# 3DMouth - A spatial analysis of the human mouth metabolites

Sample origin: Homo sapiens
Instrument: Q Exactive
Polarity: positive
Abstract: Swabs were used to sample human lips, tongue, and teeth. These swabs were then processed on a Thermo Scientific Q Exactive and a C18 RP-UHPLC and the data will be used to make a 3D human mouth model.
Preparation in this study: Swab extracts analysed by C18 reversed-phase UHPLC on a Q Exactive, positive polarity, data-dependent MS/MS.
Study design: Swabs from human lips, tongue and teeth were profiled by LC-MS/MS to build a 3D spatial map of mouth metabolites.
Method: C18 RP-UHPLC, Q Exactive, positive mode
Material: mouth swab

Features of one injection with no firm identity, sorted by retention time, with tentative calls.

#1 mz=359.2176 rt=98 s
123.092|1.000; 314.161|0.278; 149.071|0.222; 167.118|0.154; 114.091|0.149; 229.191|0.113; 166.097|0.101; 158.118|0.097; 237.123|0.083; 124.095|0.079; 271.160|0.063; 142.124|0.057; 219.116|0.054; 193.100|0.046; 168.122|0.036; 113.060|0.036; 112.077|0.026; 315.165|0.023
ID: Precursor loses C2H7N to 314.161. Tentative formulas, best first: C17H31N2O6+ (86% of fragment height).

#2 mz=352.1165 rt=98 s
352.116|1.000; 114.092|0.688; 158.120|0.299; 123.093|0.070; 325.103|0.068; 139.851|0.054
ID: Tentative formulas, best first: C13H23NO8P+ (89% of fragment height); C16H22N3O2S2+ (89% of fragment height).

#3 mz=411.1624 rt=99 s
411.163|1.000 C16H23N6O7+ (precursor); 140.068|0.539; 114.091|0.464 C6H12NO+; 158.117|0.240 C8H16NO2+; 141.115|0.111 C6H13N4+; 237.125|0.043 C12H17N2O3+; 236.104|0.040 C11H14N3O3+; 141.073|0.034; 219.080|0.033; 304.704|0.031; 123.093|0.026 C7H11N2+; 351.088|0.025; 118.905|0.024; 109.903|0.024; 219.173|0.023
ID: Ion C16H23N6O7+, likely [M+H]+ of C16H22N6O7; structure open. A better scan would help confirm this.

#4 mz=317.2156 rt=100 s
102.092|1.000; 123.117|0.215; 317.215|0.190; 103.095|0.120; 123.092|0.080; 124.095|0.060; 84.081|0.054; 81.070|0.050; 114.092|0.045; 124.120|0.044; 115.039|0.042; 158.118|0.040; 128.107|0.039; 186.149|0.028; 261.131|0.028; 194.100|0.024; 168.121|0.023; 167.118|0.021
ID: Ion C16H30NO5+, likely [M+H]+ of C16H29NO5; structure open. The selected precursor is its M+1 isotope peak.

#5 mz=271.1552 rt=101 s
123.092|1.000 C7H11N2+; 156.175|0.143; 271.155|0.098 C15H19N4O+ (precursor); 124.095|0.088; 149.071|0.060 C8H9N2O+; 108.068|0.054; 106.066|0.044 C7H8N+; 114.092|0.031; 157.178|0.030; 186.222|0.021
ID: Ion C15H19N4O+, likely [M+H]+ of C15H18N4O; structure open.
Possible structures for C15H18N4O [M+H]+ (probability): 1,3-bis(5-amino-2-methylphenyl)urea, Cc1ccc(N)cc1NC(=O)Nc1cc(N)ccc1C 45%; 1,3-bis(3-amino-4-methylphenyl)urea, Cc1ccc(NC(=O)Nc2ccc(C)c(N)c2)cc1N 5%; 1,3-bis(3-amino-2-methylphenyl)urea, Cc1c(N)cccc1NC(=O)Nc1cccc(N)c1C 3%; something else 47%

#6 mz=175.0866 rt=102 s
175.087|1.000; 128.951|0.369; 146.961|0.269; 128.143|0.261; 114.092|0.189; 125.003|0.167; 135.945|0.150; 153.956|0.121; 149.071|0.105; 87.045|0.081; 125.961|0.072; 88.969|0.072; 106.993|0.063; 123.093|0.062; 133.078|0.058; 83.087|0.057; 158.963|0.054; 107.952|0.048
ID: Precursor loses C2H2O to 133.078. Fragments with one fitting formula: 123.093 C7H11N2+, 83.087 C6H11+.

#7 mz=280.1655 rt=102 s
88.076|1.000 C4H10NO+; 193.097|0.690 C10H13N2O2+; 175.086|0.249 C10H11N2O+; 219.076|0.200; 114.092|0.173 C6H12NO+; 280.166|0.170 C14H22N3O3+ (precursor); 149.023|0.117 C8H5O3+; 194.101|0.095; 237.091|0.071; 158.119|0.070 C8H16NO2+; 149.071|0.069 C8H9N2O+; 107.072|0.054 C4H11O3+; 89.061|0.053; 245.132|0.049 C14H17N2O2+; 89.080|0.046; 263.143|0.045 C14H19N2O3+; 176.092|0.044; 135.093|0.036
ID: Ion formula probably C14H22N3O3+.

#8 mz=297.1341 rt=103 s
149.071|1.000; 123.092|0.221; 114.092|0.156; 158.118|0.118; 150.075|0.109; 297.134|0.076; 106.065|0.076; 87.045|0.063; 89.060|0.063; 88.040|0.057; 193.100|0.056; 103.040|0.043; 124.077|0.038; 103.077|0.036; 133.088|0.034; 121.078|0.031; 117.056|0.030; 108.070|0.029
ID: The ion at 149.071 would be the monomer if this is a proton-bound dimer. Fragments with one fitting formula: 89.060 C4H9O2+, 88.040 C3H6NO2+, 87.045 C4H7O2+. Tentative formulas, best first: C16H17N4O2+ (94% of fragment height).

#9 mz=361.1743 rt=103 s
361.174|1.000 C17H26N2NaO5+ (precursor); 123.092|0.079 C7H11N2+; 114.092|0.077 C6H12NO+; 124.096|0.031; 158.119|0.030 C8H16NO2+; 173.083|0.017 C8H13O4+; 217.109|0.016 C10H17O5+; 243.173|0.013; 315.189|0.010; 112.077|0.010 C6H10NO+; 185.130|0.010; 167.119|0.010 C9H15N2O+; 224.834|0.009; 193.099|0.008; 315.714|0.008; 147.030|0.007 C5H7O5+; 150.077|0.007 C5H12NO4+; 194.199|0.006
ID: Ion C17H26N2NaO5+, likely [M+Na]+ of C17H26N2O5; structure open. Another ion of the same compound would help confirm this.

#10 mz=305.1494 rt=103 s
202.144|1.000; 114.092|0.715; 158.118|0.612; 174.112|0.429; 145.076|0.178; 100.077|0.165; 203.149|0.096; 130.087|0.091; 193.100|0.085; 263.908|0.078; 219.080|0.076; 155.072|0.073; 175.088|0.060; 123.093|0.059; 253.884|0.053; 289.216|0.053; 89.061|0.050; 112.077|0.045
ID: Fragments with one fitting formula: 123.093 C7H11N2+, 89.061 C4H9O2+. Tentative formulas, best first: C16H21N2O4+ (84% of fragment height).

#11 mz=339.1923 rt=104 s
215.118|1.000; 233.128|0.740 C13H17N2O2+; 149.071|0.481 C8H9N2O+; 339.191|0.350 C17H27N2O5+ (precursor); 123.092|0.348 C7H11N2+; 114.091|0.339 C6H12NO+; 205.134|0.207 C12H17N2O+; 216.122|0.190; 155.070|0.179; 254.139|0.176 C13H20NO4+; 234.132|0.153; 193.097|0.137 C10H13N2O2+; 183.102|0.128 C10H15O3+; 173.083|0.125 C8H13O4+; 111.045|0.094 C6H7O2+; 89.061|0.091; 139.077|0.090 C8H11O2+; 321.186|0.087 C17H25N2O4+
ID: Ion C17H27N2O5+, likely [M+H]+ of C17H26N2O5; structure open.

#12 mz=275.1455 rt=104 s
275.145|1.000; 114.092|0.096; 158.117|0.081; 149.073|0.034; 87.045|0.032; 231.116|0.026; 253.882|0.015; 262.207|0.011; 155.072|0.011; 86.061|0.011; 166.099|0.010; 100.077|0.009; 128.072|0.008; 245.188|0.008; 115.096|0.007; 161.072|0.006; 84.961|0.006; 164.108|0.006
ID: Ion formula probably C11H24NaO6+. Another ion of the same compound would help confirm this.

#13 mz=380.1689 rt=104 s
114.093|1.000 C6H12NO+; 214.062|0.794; 189.102|0.275; 363.146|0.209 C18H20N4NaO3+; 341.075|0.202; 176.116|0.180
ID: Ion formula probably C18H23N5NaO3+.

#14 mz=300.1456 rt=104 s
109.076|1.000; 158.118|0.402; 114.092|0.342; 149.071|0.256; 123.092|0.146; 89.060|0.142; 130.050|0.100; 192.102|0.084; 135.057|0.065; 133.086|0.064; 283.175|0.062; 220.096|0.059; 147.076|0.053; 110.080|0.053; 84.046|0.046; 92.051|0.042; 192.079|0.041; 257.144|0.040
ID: Fragments with one fitting formula: 89.060 C4H9O2+.

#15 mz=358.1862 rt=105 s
167.118|1.000 C9H15N2O+; 123.092|0.683 C7H11N2+; 149.071|0.478 C8H9N2O+; 193.097|0.233 C10H13N2O2+; 166.097|0.225 C8H12N3O+; 358.187|0.206 C18H24N5O3+ (precursor); 149.107|0.155 C9H13N2+; 229.190|0.133; 314.160|0.130 C16H20N5O2+; 315.183|0.117 C17H23N4O2+; 168.122|0.110; 114.092|0.105 C6H12NO+; 122.084|0.104; 175.089|0.100 C10H11N2O+; 158.117|0.089 C8H16NO2+; 133.086|0.071; 142.123|0.066 C8H16NO+; 103.039|0.059 C4H7O3+
ID: Ion C18H24N5O3+, likely [M+H]+ of C18H23N5O3; structure open.

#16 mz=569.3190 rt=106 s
158.118|1.000 C8H16NO2+; 219.076|0.431 C11H11N2O3+; 325.139|0.399; 114.092|0.373 C6H12NO+; 569.319|0.276 C27H45N4O9+ (precursor); 337.163|0.109; 159.121|0.087; 245.186|0.076 C12H25N2O3+; 326.142|0.068; 220.079|0.057; 263.103|0.056 C13H15N2O4+; 336.148|0.051 C17H22NO6+; 237.090|0.042; 115.096|0.030
ID: Ion formula probably C27H45N4O9+.

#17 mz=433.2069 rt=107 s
155.070|1.000; 433.206|0.352 C20H33O10+ (precursor); 173.081|0.196 C8H13O4+; 217.107|0.155 C10H17O5+; 111.044|0.134 C6H7O2+; 156.074|0.095; 389.180|0.091 C18H29O9+; 83.050|0.063 C5H7O+; 129.055|0.046 C6H9O3+; 127.075|0.045 C7H11O2+; 390.184|0.026; 101.060|0.023; 261.133|0.021; 199.096|0.021
ID: Tentatively 1,4,7,14,17,20-hexaoxacyclohexacosane-8,13,21,26-tetrone, O=C1CCCCC(=O)OCCOCCOC(=O)CCCCC(=O)OCCOCCO1 (C20H32O10, [M+H]+). Likely class: Carboxylic acids and derivatives.
Possible structures for C20H32O10 [M+H]+ (probability): 1,4,7,14,17,20-hexaoxacyclohexacosane-8,13,21,26-tetrone, O=C1CCCCC(=O)OCCOCCOC(=O)CCCCC(=O)OCCOCCO1 67%; something else 33%

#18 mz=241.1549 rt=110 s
114.092|1.000 C6H12NO+; 112.076|0.189 C6H10NO+; 241.155|0.103 C12H21N2O3+ (precursor); 115.095|0.075; 84.081|0.064 C5H10N+; 110.060|0.061 C6H8NO+; 100.076|0.032; 194.944|0.024; 86.097|0.022
ID: Ion C12H21N2O3+, likely [M+H]+ of C12H20N2O3; structure open.

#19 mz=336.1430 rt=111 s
336.143|1.000 C16H19N5NaO2+ (precursor); 214.059|0.108 C9H9N3NaO2+; 114.091|0.053 C6H12NO+; 319.116|0.048 C16H16N4NaO2+; 158.117|0.046 C8H16NO2+; 219.173|0.023; 250.054|0.020; 188.082|0.018; 240.067|0.016; 145.075|0.010; 215.065|0.010; 222.056|0.008 C14H8NO2+; 265.064|0.008; 308.072|0.007; 193.099|0.007; 293.141|0.006 C15H18N4NaO+; 202.126|0.005; 149.073|0.005 C8H9N2O+
ID: Ion C16H19N5NaO2+, likely [M+Na]+ of C16H19N5O2; structure open.

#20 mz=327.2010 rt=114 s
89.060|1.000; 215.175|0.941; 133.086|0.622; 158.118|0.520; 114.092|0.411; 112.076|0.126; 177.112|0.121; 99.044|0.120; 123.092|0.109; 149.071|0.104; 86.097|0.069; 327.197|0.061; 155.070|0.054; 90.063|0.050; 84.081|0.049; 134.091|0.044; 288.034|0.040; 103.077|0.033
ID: Tentatively heptaethylene glycol, OCCOCCOCCOCCOCCOCCOCCO or a related isomer (C14H30O8, [M+H]+). Much of the strong signal is not assigned to this ion.

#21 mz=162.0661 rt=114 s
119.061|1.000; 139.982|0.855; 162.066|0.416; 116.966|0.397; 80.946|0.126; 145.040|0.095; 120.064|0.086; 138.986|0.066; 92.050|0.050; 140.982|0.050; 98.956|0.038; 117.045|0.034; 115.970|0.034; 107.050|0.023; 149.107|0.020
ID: Ion C8H8N3O+, likely [M+H]+ of C8H7N3O; structure open.

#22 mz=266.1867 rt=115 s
266.187|1.000 C14H24N3O2+ (precursor); 193.097|0.752 C10H13N2O2+; 192.077|0.672; 114.092|0.430 C6H12NO+; 158.117|0.345 C8H16NO2+; 75.100|0.261; 149.071|0.256 C8H9N2O+; 175.086|0.254; 77.024|0.213; 100.076|0.194 C5H10NO+; 175.051|0.181; 167.082|0.131 C8H11N2O2+; 103.077|0.117 C5H11O2+; 118.088|0.103 C5H12NO2+; 133.087|0.100; 121.078|0.097 C7H9N2+; 194.104|0.092; 115.077|0.086 C6H11O2+
ID: Composition C14H24N3O2+; not identified further. A better scan would help confirm this.

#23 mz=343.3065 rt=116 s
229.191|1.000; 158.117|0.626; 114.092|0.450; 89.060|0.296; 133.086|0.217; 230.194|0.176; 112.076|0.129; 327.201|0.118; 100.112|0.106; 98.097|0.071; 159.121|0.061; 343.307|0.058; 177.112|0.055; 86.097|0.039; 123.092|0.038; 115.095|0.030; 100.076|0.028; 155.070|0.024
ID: Fragments with one fitting formula: 100.112 C6H14N+, 98.097 C6H12N+, 89.060 C4H9O2+.

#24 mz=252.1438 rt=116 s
217.107|1.000 C10H17O5+; 173.081|0.916 C8H13O4+; 192.077|0.439; 155.070|0.392; 111.044|0.354 C6H7O2+; 235.082|0.220; 129.055|0.177 C6H9O3+; 101.060|0.170 C5H9O2+; 218.110|0.136; 149.071|0.135; 218.056|0.105; 174.084|0.094; 147.065|0.078 C6H11O4+; 199.096|0.071 C10H15O4+; 89.060|0.070 C4H9O2+; 193.097|0.061; 163.028|0.060; 209.103|0.056 C8H17O6+
ID: Tentatively 6-[2-(2-hydroxyethoxy)ethoxy]-6-oxohexanoic acid, O=C(O)CCCCC(=O)OCCOCCO or a related isomer (C10H18O6, [M+NH4]+).
Possible structures for C10H18O6 [M+NH4]+ (probability): 6-[2-(2-hydroxyethoxy)ethoxy]-6-oxohexanoic acid, O=C(O)CCCCC(=O)OCCOCCO 41%; bis(2-hydroxyethyl) hexanedioate, O=C(CCCCC(=O)OCCO)OCCO 22%; bis(2-hydroxyethyl) 3-methylpentanedioate, CC(CC(=O)OCCO)CC(=O)OCCO 4%; something else 33%

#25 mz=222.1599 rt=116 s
222.160|1.000 C12H20N3O+ (precursor); 100.076|0.666 C5H10NO+; 149.071|0.625 C8H9N2O+; 75.100|0.406; 114.092|0.265 C6H12NO+; 199.096|0.154; 158.117|0.091; 150.075|0.064; 151.086|0.063 C8H11N2O+; 121.076|0.059 C7H9N2+; 101.079|0.043; 124.076|0.034 C7H10NO+; 106.065|0.024; 205.098|0.023; 155.974|0.022; 115.095|0.019; 200.100|0.019; 155.070|0.017
ID: Ion C12H20N3O+, likely [M+H]+ of C12H19N3O; structure open. Likely class: Benzene and substituted derivatives.
Possible structures for C12H19N3O [M+H]+ (probability): 3-(5-amino-2-methylphenyl)-1,1-diethylurea, CCN(CC)C(=O)Nc1cc(N)ccc1C 5%; 3-(3-amino-4-methylphenyl)-1,1-diethylurea, CCN(CC)C(=O)Nc1ccc(C)c(N)c1 5%; 3-(3-amino-2-methylphenyl)-1,1-diethylurea, CCN(CC)C(=O)Nc1cccc(N)c1C 4%; something else 86%
